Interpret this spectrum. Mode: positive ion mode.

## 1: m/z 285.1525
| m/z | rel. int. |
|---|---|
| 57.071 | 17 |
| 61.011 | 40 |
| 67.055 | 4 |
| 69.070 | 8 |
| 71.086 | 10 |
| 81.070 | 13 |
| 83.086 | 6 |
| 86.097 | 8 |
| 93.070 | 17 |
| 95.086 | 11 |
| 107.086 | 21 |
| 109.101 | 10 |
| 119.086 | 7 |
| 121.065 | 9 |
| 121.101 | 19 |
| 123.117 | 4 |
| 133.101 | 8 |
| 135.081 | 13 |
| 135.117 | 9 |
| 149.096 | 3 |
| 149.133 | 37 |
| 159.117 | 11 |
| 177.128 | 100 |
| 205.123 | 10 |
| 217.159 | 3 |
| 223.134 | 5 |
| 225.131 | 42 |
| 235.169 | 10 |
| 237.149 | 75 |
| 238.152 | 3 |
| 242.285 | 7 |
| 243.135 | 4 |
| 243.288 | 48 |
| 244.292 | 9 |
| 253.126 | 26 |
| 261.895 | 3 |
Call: Losses from the precursor: CH4O to 253.126, CH4S to 237.149, C2H4O2 to 225.131. Fragments with one fitting formula: 149.133 C11H17+, 135.117 C10H15+, 133.101 C10H13+, 121.101 C9H13+, 119.086 C9H11+, 109.101 C8H13+, 107.086 C8H11+, 95.086 C7H11+, 93.070 C7H9+, 86.097 C5H12N+, 83.086 C6H11+, 81.070 C6H9+, 71.086 C5H11+, 69.070 C5H9+, 57.071 C4H9+. No formula scored well. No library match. Retention 5.2 min.

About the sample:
Species: Homo sapiens
Instrument: Q Exactive
Study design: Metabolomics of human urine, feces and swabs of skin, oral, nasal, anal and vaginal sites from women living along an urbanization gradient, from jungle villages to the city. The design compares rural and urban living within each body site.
Material: urine
Method: C18 positive ESI, Q Exactive
Clinical group: healthy
Extract: methanol
Study: Amerindians UrbanizationGradient
